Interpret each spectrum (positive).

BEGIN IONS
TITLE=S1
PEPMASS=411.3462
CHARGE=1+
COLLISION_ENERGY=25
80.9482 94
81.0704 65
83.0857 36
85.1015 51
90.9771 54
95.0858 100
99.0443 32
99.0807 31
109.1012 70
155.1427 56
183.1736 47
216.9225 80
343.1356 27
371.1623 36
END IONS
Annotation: Best ion formula, uncertain: C25H47O4+. The call may need more than this one scan. (p = 0.76). Eluted at 21.0 min.
Annotated peaks: 81.0704 = C6H9+ | 83.0857 = C6H11+ | 85.1015 = C6H13+ | 95.0858 = C7H11+ | 99.0443 = C5H7O2+ | 99.0807 = C6H11O+ | 109.1012 = C8H13+ | 155.1427 = C10H19O+ | 183.1736 = C12H23O+

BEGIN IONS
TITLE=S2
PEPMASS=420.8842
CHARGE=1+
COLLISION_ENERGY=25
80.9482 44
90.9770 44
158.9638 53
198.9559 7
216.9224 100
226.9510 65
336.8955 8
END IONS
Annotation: Likely inorganic or metal-containing ion. (p = 0.80). Eluted at 21.2 min.

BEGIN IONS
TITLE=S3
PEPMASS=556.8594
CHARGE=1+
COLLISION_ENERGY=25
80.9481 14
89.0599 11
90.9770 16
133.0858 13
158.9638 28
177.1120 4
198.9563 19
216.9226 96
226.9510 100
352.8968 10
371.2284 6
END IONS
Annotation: Likely inorganic or metal-containing ion. (p = 0.80). Eluted at 21.2 min.

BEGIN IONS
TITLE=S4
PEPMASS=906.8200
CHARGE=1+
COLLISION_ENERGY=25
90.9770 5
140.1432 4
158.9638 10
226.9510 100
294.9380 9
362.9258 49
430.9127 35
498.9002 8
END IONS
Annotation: Probably not a sample metabolite as such: salt cluster ion, C13H13O26Na14+. (p = 0.90). Eluted at 21.2 min.

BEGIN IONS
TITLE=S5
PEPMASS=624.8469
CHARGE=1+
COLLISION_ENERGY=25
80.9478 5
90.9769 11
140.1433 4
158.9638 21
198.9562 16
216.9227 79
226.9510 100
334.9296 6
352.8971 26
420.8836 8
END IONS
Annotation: Likely inorganic or metal-containing ion. (p = 0.80). Eluted at 21.2 min.

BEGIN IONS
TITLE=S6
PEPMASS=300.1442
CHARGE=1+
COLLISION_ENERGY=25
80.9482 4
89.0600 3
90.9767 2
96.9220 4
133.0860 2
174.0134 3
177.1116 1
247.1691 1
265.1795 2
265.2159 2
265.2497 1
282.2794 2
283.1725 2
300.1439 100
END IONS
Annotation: Fragments with one fitting formula: 133.0860 C6H13O3+, 89.0600 C4H9O2+. Possible markers: 133.0860 (polyethylene glycol unit), 89.0600 (polyethylene glycol unit). No confident formula. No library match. Eluted at 21.1 min.

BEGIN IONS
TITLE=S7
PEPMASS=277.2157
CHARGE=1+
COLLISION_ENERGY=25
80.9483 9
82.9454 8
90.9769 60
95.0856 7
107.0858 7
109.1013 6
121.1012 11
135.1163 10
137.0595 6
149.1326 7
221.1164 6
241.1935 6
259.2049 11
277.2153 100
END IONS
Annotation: Composition C18H29O2+; not identified further. Eluted at 20.9 min.

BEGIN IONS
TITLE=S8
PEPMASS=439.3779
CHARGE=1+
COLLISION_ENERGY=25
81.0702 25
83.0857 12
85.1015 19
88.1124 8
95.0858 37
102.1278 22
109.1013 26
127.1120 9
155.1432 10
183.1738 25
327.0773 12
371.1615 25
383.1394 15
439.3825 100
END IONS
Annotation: Fragments with one fitting formula: 155.1432 C10H19O+, 127.1120 C8H15O+, 109.1013 C8H13+, 102.1278 C6H16N+, 95.0858 C7H11+, 88.1124 C5H14N+, 85.1015 C6H13+, 83.0857 C6H11+, 81.0702 C6H9+. No confident formula. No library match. Eluted at 20.9 min.

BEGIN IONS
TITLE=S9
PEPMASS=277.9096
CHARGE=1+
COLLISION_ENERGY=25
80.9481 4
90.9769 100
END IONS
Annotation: Likely inorganic or metal-containing ion. (p = 0.80). Eluted at 21.0 min.

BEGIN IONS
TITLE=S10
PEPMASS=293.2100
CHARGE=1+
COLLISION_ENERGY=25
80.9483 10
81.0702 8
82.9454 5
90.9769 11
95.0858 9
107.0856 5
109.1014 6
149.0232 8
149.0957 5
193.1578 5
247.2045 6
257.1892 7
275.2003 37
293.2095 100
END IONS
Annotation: Precursor loses H2O to 275.2003, 2 H2O to 257.1892, CH2O2 to 247.2045. Fragments with one fitting formula: 149.0957 C10H13O+, 109.1014 C8H13+, 107.0856 C8H11+, 95.0858 C7H11+, 81.0702 C6H9+. No confident formula. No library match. Eluted at 20.9 min.

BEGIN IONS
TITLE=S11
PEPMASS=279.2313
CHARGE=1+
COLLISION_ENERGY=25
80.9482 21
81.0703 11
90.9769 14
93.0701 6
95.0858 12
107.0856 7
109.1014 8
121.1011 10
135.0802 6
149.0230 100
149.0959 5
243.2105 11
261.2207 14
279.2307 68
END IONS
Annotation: Composition C18H31O2+; not identified further. Eluted at 21.0 min.

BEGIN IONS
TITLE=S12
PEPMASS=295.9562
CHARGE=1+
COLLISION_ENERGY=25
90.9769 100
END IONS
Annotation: Likely inorganic or metal-containing ion. (p = 0.80). Eluted at 21.2 min.

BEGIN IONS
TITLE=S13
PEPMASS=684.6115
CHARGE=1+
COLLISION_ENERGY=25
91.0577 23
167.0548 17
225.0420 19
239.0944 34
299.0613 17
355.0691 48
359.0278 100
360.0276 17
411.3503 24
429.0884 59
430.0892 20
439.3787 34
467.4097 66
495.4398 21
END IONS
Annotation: Likely siloxane background ion. (p = 0.95) The spectrum may be mixed. Eluted at 20.9 min.

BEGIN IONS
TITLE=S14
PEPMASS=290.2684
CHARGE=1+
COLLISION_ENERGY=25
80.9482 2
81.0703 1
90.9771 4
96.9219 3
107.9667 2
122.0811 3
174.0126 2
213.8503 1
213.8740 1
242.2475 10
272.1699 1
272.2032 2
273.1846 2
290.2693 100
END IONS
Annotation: Best ion formula, uncertain: C16H36NO3+. Eluted at 20.9 min.

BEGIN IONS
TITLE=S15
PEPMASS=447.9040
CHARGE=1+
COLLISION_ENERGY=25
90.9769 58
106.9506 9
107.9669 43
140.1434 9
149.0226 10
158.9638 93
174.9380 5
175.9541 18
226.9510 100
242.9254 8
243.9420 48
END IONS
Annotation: Likely inorganic or metal-containing ion. (p = 0.80). Eluted at 21.2 min.

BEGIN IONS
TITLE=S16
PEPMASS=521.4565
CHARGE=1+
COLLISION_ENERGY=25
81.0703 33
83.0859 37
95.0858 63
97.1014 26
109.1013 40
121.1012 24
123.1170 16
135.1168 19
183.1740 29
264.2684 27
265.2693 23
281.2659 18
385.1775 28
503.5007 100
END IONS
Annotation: Fragments with one fitting formula: 135.1168 C10H15+, 123.1170 C9H15+, 121.1012 C9H13+, 109.1013 C8H13+, 97.1014 C7H13+, 95.0858 C7H11+, 83.0859 C6H11+, 81.0703 C6H9+. No confident formula. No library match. Eluted at 21.1 min.

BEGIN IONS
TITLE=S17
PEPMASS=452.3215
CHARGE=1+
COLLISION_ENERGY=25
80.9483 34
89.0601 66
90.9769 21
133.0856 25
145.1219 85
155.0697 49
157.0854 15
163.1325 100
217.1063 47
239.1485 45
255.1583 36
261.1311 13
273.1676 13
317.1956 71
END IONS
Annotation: [M+NH4]+ of C22H42O8; probably Bis[2-(2-butoxyethoxy)ethyl] hexandioate, CCCCOCCOCCOC(=O)CCCCC(=O)OCCOCCOCCCC or a near isomer. (p = 0.87). Eluted at 20.9 min.
Annotated peaks: 89.0601 = C4H9O2+ | 133.0856 = C6H13O3+ | 145.1219 = C8H17O2+ | 155.0697 = C8H11O3+ | 157.0854 = C8H13O3+ | 163.1325 = C8H19O3+ | 217.1063 = C10H17O5+ | 239.1485 = C10H23O6+
Chance of each structure for C22H42O8 [M+NH4]+: Bis[2-(2-butoxyethoxy)ethyl] hexandioate, CCCCOCCOCCOC(=O)CCCCC(=O)OCCOCCOCCCC, p=33% | bis[2-(2-butoxyethoxy)ethyl] 2-propylpropanedioate, CCCCOCCOCCOC(=O)C(CCC)C(=O)OCCOCCOCCCC, p=4% | bis[2-[2-(2-methylpropoxy)ethoxy]ethyl] hexanedioate, CC(C)COCCOCCOC(=O)CCCCC(=O)OCCOCCOCC(C)C, p=4% | bis[2-(2-butoxyethoxy)ethyl] 3-methylpentanedioate, CCCCOCCOCCOC(=O)CC(C)CC(=O)OCCOCCOCCCC, p=3% | none of these, p=56%

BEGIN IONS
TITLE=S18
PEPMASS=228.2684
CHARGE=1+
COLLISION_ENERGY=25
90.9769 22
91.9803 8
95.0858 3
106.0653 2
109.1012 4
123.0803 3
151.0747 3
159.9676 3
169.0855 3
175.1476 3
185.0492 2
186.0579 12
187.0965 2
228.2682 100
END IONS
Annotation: No confident formula. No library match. The spectrum may be mixed. Eluted at 21.1 min.

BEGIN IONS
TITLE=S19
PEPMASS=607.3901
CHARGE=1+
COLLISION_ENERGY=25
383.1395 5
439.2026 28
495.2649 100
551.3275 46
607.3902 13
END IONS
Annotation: Likely formula C38H55O4P ([M+H]+, ion C38H56O4P+). Class: Organic phosphoric acids and derivatives. (p = 0.87). Eluted at 21.0 min.
Annotated peaks: 439.2026 = C26H32O4P+ | 495.2649 = C30H40O4P+ | 551.3275 = C34H48O4P+ (C4H8 lost) | 607.3902 = C38H56O4P+ (precursor)
Chance of each structure for C38H55O4P [M+H]+: CC(C)(C)c1ccc(OP(=O)(Oc2ccc(C(C)(C)C)cc2C(C)(C)C)Oc2ccc(C(C)(C)C)cc2C(C)(C)C)cc1 (in silico), p=16% | (2-tert-butylphenyl) bis(2,4-ditert-butylphenyl) phosphate, CC(C)(C)c1ccc(OP(=O)(Oc2ccccc2C(C)(C)C)Oc2ccc(C(C)(C)C)cc2C(C)(C)C)c(C(C)(C)C)c1, p=4% | none of these, p=80%

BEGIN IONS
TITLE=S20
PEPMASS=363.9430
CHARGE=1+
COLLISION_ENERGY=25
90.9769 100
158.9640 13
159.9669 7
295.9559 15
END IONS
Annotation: Likely inorganic or metal-containing ion. (p = 0.80). Eluted at 21.2 min.

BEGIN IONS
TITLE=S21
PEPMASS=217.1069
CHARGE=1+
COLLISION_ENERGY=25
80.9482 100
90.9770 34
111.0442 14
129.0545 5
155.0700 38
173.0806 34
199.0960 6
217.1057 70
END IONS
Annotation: Fragments with one fitting formula: 155.0700 C8H11O3+, 129.0545 C6H9O3+, 111.0442 C6H7O2+. No confident formula. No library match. The spectrum may be mixed. Eluted at 21.2 min.

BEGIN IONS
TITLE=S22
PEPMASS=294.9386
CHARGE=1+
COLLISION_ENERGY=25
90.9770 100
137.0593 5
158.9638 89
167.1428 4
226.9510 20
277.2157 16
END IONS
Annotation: Probably not a sample metabolite as such: salt cluster ion, C4O4F6Na3+. (p = 0.97). Eluted at 21.2 min.

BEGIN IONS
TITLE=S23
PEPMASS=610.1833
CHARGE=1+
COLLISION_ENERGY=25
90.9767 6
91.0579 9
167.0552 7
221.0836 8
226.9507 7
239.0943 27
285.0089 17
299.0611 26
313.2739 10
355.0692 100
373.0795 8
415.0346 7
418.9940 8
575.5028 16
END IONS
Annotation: Likely siloxane background ion. (p = 0.95). Eluted at 21.1 min.

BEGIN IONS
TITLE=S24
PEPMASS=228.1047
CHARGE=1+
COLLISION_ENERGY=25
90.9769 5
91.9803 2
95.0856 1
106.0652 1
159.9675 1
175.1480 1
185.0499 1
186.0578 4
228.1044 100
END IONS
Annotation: Precursor loses C3H6 to 186.0578. Fragments with one fitting formula: 106.0652 C7H8N+, 95.0856 C7H11+. No confident formula. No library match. Eluted at 21.1 min.

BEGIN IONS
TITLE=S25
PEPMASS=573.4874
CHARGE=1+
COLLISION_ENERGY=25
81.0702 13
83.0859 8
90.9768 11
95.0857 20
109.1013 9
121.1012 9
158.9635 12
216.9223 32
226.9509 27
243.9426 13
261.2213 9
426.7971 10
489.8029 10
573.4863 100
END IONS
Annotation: Best ion formula, uncertain: C37H65O4+. Eluted at 21.1 min.

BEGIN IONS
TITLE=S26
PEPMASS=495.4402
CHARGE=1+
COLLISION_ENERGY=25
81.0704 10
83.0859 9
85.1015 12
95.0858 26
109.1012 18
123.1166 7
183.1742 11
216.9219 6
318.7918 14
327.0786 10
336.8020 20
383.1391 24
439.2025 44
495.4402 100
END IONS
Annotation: Best ion formula, uncertain: C31H59O4+. The call may need more than this one scan. Eluted at 20.9 min.

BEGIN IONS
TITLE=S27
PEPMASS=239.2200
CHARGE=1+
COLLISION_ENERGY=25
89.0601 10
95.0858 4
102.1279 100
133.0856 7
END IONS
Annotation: Fragments with one fitting formula: 102.1279 C6H16N+. No confident formula. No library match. Eluted at 20.9 min.

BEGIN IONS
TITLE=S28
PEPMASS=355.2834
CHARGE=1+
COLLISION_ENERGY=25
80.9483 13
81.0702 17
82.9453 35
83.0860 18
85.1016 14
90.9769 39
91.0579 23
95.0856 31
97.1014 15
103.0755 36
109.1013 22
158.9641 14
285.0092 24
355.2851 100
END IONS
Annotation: Best ion formula, uncertain: C21H39O4+. The call may need more than this one scan. (p = 0.77). Eluted at 21.0 min.
Annotated peaks: 81.0702 = C6H9+ | 83.0860 = C6H11+ | 85.1016 = C6H13+ | 95.0856 = C7H11+ | 97.1014 = C7H13+ | 103.0755 = C5H11O2+ | 109.1013 = C8H13+ | 355.2851 = C21H39O4+ (precursor)

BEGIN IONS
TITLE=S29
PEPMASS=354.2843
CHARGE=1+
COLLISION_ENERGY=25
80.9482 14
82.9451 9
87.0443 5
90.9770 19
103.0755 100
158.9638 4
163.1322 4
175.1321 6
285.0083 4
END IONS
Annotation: Best ion formula, uncertain: C17H40NO6+. (p = 0.67). Eluted at 20.9 min.
Annotated peaks: 87.0443 = C4H7O2+ | 103.0755 = C5H11O2+ | 163.1322 = C8H19O3+ | 175.1321 = C9H19O3+
Chance of each structure for C17H36O6 [M+NH4]+: CCCCOCCOCCOCOCCOCCOCCCC, p=33% | none of these, p=67%

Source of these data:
Organism or sample type: Homo sapiens
Instrument: ABI Sciex 6600 TripleTOF
Material: Cultured cells
Genotype: wild type
Strain: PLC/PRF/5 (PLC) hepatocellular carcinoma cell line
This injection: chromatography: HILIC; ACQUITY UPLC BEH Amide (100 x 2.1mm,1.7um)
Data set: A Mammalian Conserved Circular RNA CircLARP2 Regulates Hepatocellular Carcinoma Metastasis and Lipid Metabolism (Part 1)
